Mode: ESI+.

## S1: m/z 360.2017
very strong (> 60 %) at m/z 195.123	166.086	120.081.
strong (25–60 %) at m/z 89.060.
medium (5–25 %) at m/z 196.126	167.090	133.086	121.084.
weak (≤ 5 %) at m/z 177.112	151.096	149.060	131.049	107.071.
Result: Ranked ion formulas (unconfirmed): C17H30NO7+ (81% of fragment height). Assuming C17H30NO7+: fragments: 195.123 C8H19O5+, 177.112 C8H17O4+, 166.086 C9H12NO2+, 133.086 C6H13O3+, 89.060 C4H9O2+. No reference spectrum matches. RT = 35 s

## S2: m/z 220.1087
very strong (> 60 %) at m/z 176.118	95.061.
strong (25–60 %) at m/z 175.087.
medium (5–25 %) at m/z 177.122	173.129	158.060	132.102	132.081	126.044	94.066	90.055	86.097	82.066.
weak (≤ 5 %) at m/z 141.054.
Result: C11H14N3O2+; most likely C11H13N3O2 as [M+H]+. No structure assigned. Estimated probability 0.78. RT = 37 s.
Peaks:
176.118 C10H14N3+ (loss of CO2)
175.087 C10H11N2O+ (loss of CH3NO)
158.060 C10H8NO+ (loss of CH6N2O)
132.081 C9H10N+ (loss of C2H4N2O2)
95.061 C5H7N2+ (loss of C6H7NO2)
94.066 C6H8N+ (loss of C5H6N2O2)
90.055 C3H8NO2+ (loss of C8H6N2)
82.066 C5H8N+ (loss of C6H6N2O2)

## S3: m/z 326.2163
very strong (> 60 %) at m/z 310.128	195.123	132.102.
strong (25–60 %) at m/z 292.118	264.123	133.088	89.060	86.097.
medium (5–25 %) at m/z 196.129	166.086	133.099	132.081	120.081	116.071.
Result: Small ions: 132.102 C6H14NO2+, 120.081 C8H10N+, 116.071 C5H10NO2+, 89.060 C4H9O2+, 86.097 C5H12N+. Possible markers: 120.081 (phenylalanine immonium), 89.060 (polyethylene glycol unit). Formula: undetermined. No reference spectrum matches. RT = 38 s

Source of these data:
Organism: Homo sapiens
Instrument: Q Exactive
Preparation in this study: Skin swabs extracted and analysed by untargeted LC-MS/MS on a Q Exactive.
Sample metadata: material: skin swab
Project: MS Person Group 2
Keywords: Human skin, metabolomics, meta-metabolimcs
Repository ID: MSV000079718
